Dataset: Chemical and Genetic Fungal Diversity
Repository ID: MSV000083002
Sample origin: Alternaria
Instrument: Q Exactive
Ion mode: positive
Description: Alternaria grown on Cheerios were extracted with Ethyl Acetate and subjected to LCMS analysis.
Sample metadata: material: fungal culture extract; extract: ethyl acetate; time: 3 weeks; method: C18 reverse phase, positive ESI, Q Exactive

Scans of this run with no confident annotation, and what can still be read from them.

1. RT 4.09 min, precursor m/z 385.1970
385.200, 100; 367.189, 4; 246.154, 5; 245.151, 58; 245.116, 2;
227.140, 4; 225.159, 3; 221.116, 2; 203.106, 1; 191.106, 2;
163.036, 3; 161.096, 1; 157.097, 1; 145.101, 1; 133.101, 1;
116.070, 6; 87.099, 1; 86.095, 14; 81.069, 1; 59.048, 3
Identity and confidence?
By mass alone: 116.070 C5H10NO2+, 59.048 C3H7O+.

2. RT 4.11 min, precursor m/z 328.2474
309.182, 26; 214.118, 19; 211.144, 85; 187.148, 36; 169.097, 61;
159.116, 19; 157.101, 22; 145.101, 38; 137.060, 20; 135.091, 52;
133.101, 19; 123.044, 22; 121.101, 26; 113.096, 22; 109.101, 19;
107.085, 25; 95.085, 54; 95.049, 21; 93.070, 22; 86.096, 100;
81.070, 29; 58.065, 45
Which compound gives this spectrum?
Peaks explained: 145.101 C11H13+, 95.085 C7H11+, 81.070 C6H9+. Best ion formula, uncertain: C18H34NO4+. Estimated probability 0.76.

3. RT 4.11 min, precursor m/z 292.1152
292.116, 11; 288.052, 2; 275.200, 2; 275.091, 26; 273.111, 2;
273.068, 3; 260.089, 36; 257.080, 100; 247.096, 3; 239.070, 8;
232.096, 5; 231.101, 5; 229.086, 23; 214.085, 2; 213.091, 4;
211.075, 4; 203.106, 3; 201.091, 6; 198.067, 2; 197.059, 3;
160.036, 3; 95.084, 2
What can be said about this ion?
Precursor loses CH4O to 260.089. Ion formula C13H19NNaO5+; adduct and structure open. A better scan would help confirm this.

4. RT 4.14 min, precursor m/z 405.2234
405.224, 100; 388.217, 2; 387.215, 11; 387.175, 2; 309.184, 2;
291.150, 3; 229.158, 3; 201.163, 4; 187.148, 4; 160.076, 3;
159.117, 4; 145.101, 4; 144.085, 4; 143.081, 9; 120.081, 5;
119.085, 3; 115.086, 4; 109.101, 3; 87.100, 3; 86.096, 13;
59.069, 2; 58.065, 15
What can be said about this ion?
By mass alone: 143.081 C6H11N2O2+, 86.096 C5H12N+, 58.065 C3H8N+. Often a marker: 86.096 (leucine or isoleucine immonium); isomers are possible. Formula candidates: C19H29N6O4+ (score 0.47, explains 77%).

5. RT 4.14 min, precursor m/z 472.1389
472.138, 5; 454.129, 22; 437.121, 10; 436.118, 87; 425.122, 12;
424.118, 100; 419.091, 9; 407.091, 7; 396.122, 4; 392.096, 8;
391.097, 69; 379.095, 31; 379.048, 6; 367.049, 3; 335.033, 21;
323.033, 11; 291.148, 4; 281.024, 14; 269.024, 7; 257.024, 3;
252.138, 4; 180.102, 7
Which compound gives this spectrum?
Precursor loses H2O to 454.129, 2 H2O to 436.118.

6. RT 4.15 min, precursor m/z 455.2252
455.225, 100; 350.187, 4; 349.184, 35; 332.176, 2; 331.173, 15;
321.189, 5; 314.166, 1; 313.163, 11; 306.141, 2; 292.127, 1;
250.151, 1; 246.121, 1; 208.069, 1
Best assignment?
Main product ions: 349.184 C15H26N4NaO4+, 331.173 C15H24N4NaO3+, 321.189 C14H26N4NaO3+, 313.163 C15H22N4NaO2+, 306.141 C13H21N3NaO4+. [M+Na]+ of C22H32N4O5; a weak lead is CC(C)CC1NC(=O)C(C)N(C)C(=O)CNC(=O)C(C(O)c2ccccc2)N(C)C1=O or something close to it. Estimated probability 0.52.
Structure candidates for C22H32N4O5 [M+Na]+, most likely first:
  CC(C)CC1NC(=O)C(C)N(C)C(=O)CNC(=O)C(C(O)c2ccccc2)N(C)C1=O (52%)
  something else (48%)

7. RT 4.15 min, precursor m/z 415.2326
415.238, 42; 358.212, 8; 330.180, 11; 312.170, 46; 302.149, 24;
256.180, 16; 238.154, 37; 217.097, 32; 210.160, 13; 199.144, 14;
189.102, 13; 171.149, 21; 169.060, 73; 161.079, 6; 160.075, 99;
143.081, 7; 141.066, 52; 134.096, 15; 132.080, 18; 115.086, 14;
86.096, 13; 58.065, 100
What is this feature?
Main product ions: 169.060 C7H9N2O3+, 160.075 C10H10NO+, 141.066 C6H9N2O2+, 58.065 C3H8N+. [M+H]+ of C22H30N4O4; a weak lead is Tentoxin, CC(C)CC1NC(=O)C(C)N(C)C(=O)CNC(=O)C(=Cc2ccccc2)N(C)C1=O or something close to it. Estimated probability 0.67.
Structure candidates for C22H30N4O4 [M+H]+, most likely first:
  Tentoxin, CC(C)CC1NC(=O)C(C)N(C)C(=O)CNC(=O)C(=Cc2ccccc2)N(C)C1=O (67%)
  something else (33%)

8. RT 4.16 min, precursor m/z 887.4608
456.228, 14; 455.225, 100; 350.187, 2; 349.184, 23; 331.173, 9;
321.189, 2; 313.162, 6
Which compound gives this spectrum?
C44H64N8NaO10+; most likely C22H32N4O5 as [2M+Na]+. No structure assigned. This ion alone may not settle the call. Estimated probability 0.78.

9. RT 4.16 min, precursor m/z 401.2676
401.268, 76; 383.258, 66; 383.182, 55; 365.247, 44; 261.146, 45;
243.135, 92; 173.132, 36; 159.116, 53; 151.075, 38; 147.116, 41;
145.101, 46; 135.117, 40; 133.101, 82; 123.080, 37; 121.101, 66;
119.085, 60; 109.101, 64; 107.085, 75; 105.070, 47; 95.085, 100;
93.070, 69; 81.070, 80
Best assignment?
Precursor loses H2O to 383.258, 2 H2O to 365.247. By mass alone: 133.101 C10H13+, 95.085 C7H11+, 81.070 C6H9+.

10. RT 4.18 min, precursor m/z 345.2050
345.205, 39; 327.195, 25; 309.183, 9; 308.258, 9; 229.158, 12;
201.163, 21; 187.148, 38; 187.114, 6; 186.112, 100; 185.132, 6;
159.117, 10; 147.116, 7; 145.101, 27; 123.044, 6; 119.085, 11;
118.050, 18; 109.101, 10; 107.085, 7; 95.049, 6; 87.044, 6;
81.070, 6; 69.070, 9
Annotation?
Precursor loses H2O to 327.195. Peaks explained: 187.148 C14H19+, 145.101 C11H13+. C21H29O4+; most likely C21H28O4 as [M+H]+. No structure assigned. Estimated probability 0.75.

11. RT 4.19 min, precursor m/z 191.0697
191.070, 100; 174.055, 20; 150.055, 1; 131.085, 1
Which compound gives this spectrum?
Ion formula C11H11O3+; adduct and structure open. A better scan would help confirm this.

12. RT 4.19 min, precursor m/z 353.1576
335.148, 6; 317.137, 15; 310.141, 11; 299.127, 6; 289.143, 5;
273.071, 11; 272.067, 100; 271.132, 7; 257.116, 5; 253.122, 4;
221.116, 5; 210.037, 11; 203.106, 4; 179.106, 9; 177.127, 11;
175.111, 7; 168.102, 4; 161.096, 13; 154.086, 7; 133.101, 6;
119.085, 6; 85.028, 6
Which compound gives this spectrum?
Precursor loses 2 H2O to 317.137, C6H8O6 to 177.127. C18H25O7+; most likely C18H24O7 as [M+H]+. No structure assigned.

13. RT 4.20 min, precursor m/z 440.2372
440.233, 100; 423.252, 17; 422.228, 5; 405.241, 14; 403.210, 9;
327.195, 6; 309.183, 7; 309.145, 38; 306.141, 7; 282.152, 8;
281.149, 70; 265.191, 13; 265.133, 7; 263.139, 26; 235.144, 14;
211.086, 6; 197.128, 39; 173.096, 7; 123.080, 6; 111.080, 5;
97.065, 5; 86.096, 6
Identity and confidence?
By mass alone: 123.080 C8H11O+, 111.080 C7H11O+, 86.096 C5H12N+. Formula candidates: C21H34N3O7+ (score 0.15, explains 82%).

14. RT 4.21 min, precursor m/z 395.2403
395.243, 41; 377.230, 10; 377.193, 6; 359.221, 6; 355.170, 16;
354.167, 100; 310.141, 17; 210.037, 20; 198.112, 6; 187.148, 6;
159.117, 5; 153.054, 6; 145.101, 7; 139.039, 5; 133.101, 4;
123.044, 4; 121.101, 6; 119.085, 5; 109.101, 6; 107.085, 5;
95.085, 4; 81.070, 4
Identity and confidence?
Precursor loses H2O to 377.230. Best ion formula, uncertain: C22H35O6+. A better scan would help confirm this. Much of the strong signal is not assigned to this ion.

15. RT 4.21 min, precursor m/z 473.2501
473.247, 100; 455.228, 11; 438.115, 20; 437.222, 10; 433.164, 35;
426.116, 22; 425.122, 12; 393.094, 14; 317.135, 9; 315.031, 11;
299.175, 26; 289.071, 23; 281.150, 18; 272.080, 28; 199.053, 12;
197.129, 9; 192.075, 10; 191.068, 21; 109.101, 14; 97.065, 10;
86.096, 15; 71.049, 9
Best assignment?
By mass alone: 109.101 C8H13+, 97.065 C6H9O+, 86.096 C5H12N+. Often a marker: 86.096 (leucine or isoleucine immonium); isomers are possible.

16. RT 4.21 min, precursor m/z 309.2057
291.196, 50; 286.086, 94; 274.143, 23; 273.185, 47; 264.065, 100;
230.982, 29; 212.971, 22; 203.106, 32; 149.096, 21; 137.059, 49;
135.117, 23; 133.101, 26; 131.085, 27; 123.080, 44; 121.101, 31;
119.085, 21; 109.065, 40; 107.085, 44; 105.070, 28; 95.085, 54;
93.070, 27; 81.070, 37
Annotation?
Precursor loses H2O to 291.196, 2 H2O to 273.185. By mass alone: 123.080 C8H11O+, 107.085 C8H11+, 95.085 C7H11+.

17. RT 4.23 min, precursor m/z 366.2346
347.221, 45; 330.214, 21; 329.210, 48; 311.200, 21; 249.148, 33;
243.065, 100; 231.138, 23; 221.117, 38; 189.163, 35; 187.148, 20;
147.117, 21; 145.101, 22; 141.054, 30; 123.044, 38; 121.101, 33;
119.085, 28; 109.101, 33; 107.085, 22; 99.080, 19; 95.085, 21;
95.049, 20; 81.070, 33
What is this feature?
C21H33O5+; most likely C21H32O5 as [M+H]+. No structure assigned. What was isolated is the M+1 isotope of that ion. Estimated probability 0.83.

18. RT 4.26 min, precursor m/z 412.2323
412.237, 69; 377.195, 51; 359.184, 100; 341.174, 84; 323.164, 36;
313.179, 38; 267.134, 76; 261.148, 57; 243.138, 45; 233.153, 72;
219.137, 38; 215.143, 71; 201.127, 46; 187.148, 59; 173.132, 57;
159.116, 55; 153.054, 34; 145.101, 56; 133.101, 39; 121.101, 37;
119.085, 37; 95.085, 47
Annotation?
Precursor loses H2O + NH3 to 377.195. By mass alone: 173.132 C13H17+, 159.116 C12H15+, 145.101 C11H13+.

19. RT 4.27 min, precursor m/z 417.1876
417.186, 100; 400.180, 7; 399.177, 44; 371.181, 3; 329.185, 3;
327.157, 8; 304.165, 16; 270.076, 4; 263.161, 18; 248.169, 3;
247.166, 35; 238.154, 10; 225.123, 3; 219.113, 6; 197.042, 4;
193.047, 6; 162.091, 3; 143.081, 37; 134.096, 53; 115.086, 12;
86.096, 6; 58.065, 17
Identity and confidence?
Precursor loses H2O to 399.177. Formula candidates: C19H25N6O5+ (score 0.75, explains 94%). If right, neutral C19H24N6O5, [M+H]+. Assuming C19H25N6O5+: assigned ions: 399.177 C19H23N6O4+, 143.081 C6H11N2O2+, 134.096 C9H12N+.

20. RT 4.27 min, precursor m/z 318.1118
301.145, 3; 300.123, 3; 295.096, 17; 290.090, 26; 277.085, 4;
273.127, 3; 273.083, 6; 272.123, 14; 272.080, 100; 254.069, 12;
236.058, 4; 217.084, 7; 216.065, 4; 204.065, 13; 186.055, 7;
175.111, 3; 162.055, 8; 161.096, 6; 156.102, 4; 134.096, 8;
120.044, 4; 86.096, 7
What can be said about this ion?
By mass alone: 134.096 C9H12N+, 86.096 C5H12N+.

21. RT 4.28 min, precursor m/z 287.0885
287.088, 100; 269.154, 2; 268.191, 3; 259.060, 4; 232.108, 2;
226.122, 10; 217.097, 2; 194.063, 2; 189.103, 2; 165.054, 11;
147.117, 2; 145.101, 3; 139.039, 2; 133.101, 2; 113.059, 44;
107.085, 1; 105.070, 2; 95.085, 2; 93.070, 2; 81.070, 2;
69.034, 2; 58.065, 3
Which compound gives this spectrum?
C14H16NaO5+; most likely C14H16O5 as [M+Na]+. No structure assigned. A better scan would help confirm this. Estimated probability 0.75.

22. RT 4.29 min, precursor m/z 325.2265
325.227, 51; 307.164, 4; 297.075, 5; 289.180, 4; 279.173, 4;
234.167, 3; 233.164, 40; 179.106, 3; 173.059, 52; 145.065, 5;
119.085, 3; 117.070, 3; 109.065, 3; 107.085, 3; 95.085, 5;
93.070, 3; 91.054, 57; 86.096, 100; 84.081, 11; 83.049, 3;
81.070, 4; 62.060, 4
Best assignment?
Main product ions: 233.164 C14H21N2O+, 91.054 C7H7+, 86.096 C5H12N+. [M]+ of C21H29N2O, probably Denatonium, CC[N+](CC)(CC(=O)Nc1c(C)cccc1C)Cc1ccccc1. Estimated probability 0.85.
Structure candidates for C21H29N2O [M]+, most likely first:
  Denatonium, CC[N+](CC)(CC(=O)Nc1c(C)cccc1C)Cc1ccccc1 (85%)
  something else (15%)
